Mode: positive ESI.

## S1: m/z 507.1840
145.1000 = 5 C11H13+
181.1211 = 47 C11H17O2+
183.1352 = 23 C9H20NaO2+
189.0145 = 24 C8H6NaO4+
297.2204 = 6
329.1348 = 100 C17H22NaO5+
329.2110 = 4
330.1395 = 24
331.1518 = 98 C17H24NaO5+
332.1577 = 18
365.0497 = 4
504.2823 = 8
507.1818 = 12 precursor
Annotation?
Ion C23H32NaO11+, likely [M+Na]+ of C23H32O11; structure open. RT 265 s.

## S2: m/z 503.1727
141.0188 = 5 C6H5O4+
149.0225 = 31 C8H5O3+
167.0329 = 5 C8H7O4+
181.1191 = 5 C9H18NaO2+
189.0167 = 11
225.0749 = 6 C11H13O5+
271.2013 = 6
281.1332 = 9
289.2117 = 5
327.1413 = 100 C14H24NaO7+
328.1452 = 21
329.1379 = 15 C19H21O5+
329.2096 = 14
331.1507 = 21 C17H24NaO5+
Annotation?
Ion formula probably C20H32NaO13+. RT 266 s.

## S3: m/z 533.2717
199.0202 = 10 C6H8NaO6+
217.0318 = 4 C6H10NaO7+
357.2401 = 100 C21H34NaO3+
358.2432 = 24
359.1834 = 7
359.2460 = 4
533.2723 = 19 precursor
Best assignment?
Ion C27H42NaO9+, likely [M+Na]+ of C27H42O9; structure open. Class: Steroids and steroid derivatives. RT 270 s.
Possible structures for C27H42O9 [M+Na]+ (probability): 17alpha-hydroxypregnanolone glucuronide, CC(=O)C1(O)CCC2C3CCC4CC(OC5OC(C(=O)O)C(O)C(O)C5O)CCC4(C)C3CCC21C (0.08); CC12CCC(O)CC1CCC1C2CCC2(C)C(C(=O)COC3OC(C(=O)O)C(O)C(O)C3O)CCC12 (0.06); none of these (0.86)

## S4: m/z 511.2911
135.1156 = 5 C10H15+
141.0181 = 7 C6H5O4+
145.0995 = 5
147.1158 = 6 C11H15+
159.1159 = 7 C12H15+
161.1313 = 7 C12H17+
171.1162 = 5 C13H15+
175.1503 = 5
189.1252 = 10
203.1416 = 5 C14H19O+
215.1797 = 12 C16H23+
217.1571 = 6 C15H21O+
253.1972 = 11
255.2103 = 25 C19H27+
256.2151 = 5
257.2269 = 11 C19H29+
281.2263 = 66 C21H29+
282.2292 = 13
299.2370 = 100 C21H31O+
300.2397 = 24
317.2469 = 15 C21H33O2+
335.2598 = 12
Best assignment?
Tentatively 17alpha-hydroxypregnanolone glucuronide, CC(=O)C1(O)CCC2C3CCC4CC(OC5OC(C(=O)O)C(O)C(O)C5O)CCC4(C)C3CCC21C or a related isomer (C27H42O9, [M+H]+). Class: Steroids and steroid derivatives. RT 271 s.
Possible structures for C27H42O9 [M+H]+ (probability): 17alpha-hydroxypregnanolone glucuronide, CC(=O)C1(O)CCC2C3CCC4CC(OC5OC(C(=O)O)C(O)C(O)C5O)CCC4(C)C3CCC21C (0.23); CC12CCC(O)CC1CCC1C2CCC2(C)C(C(=O)COC3OC(C(=O)O)C(O)C(O)C3O)CCC12 (0.06); none of these (0.71)

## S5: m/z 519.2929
135.1161 = 5 C10H15+
157.0087 = 4
163.0006 = 20 C6H4NaO4+
163.1480 = 4 C12H19+
175.1492 = 7
181.0098 = 8 C6H6NaO5+
199.0205 = 100 C6H8NaO6+
200.0256 = 5
203.1794 = 9 C15H23+
217.0327 = 37 C8H9O7+
285.2595 = 13
343.2613 = 5
519.2917 = 62 precursor
Which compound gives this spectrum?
Likely Pregnanediol glucuronide, CC(O)C1CCC2C3CCC4CC(OC5OC(C(=O)O)C(O)C(O)C5O)CCC4(C)C3CCC12C or a close isomer (C27H44O8, [M+Na]+). Class: Steroids and steroid derivatives. RT 306 s.
Possible structures for C27H44O8 [M+Na]+ (probability): Pregnanediol glucuronide, CC(O)C1CCC2C3CCC4CC(OC5OC(C(=O)O)C(O)C(O)C5O)CCC4(C)C3CCC12C (0.72); none of these (0.28)

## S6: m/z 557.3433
95.0842 = 5
109.1003 = 6 C8H13+
135.1154 = 11
137.1331 = 7 C10H17+
141.0181 = 28 C6H5O4+
142.9373 = 6
149.1327 = 20 C11H17+
161.1308 = 5
175.1474 = 14 C13H19+
177.0402 = 9
177.1639 = 5 C13H21+
189.1625 = 15 C14H21+
199.0217 = 12
203.1783 = 16 C15H23+
217.0358 = 7
229.1947 = 5 C17H25+
259.2427 = 6
285.2582 = 100 C21H33+
286.2600 = 27
303.2672 = 8 C21H35O+
519.2922 = 15
520.2985 = 7
What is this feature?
Ion C28H49N2O9+, likely [M+NH4]+ of C28H45NO9; structure open. Class: Steroids and steroid derivatives. RT 306 s.
Possible structures for C28H45NO9 [M+NH4]+ (probability): CC(OC1OC(C(=O)O)C(O)C(O)C1O)C1CCC2C3CCC4CC(OC(N)=O)CCC4(C)C3CCC12C (in silico) (0.07); CC(OC(N)=O)C1CCC2C3CCC4CC(OC5OC(C(=O)O)C(O)C(O)C5O)CCC4(C)C3CCC12C (in silico) (0.03); none of these (0.90)

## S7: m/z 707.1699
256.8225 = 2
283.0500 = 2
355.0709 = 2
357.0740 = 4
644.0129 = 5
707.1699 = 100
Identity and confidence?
Reads as siloxane background ion. This scan alone may not settle the call. RT 575 s.

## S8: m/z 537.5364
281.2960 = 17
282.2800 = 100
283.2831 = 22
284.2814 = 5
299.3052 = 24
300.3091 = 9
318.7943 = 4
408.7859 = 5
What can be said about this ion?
Ion formula C34H69N2O2+; adduct and structure open. This scan alone may not settle the call. RT 684 s.

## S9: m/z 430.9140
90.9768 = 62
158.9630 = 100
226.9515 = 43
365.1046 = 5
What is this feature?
Reads as salt cluster ion (C6H6O12Na7+). RT 727 s.

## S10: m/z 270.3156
100.0751 = 2
102.1276 = 4 C6H16N+
167.0724 = 16
168.0750 = 2
182.0956 = 12
186.2217 = 34 C12H28N+
187.2269 = 5
254.2473 = 2
270.3152 = 100 precursor
What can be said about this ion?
Ion formula probably C18H40N+. Class: Organonitrogen compounds. RT 729 s.

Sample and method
Organism or sample type: Homo sapiens
Mass spectrometer: maXis
Sample: clinical group: pregnant; material: urine; treatment: after probiotic supplement; method: C18 RP-UHPLC, positive, Bruker maXis Impact
Study: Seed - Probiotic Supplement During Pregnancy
Tags: vaginal swabs, rectal swabs, urine, probiotic, pregnant
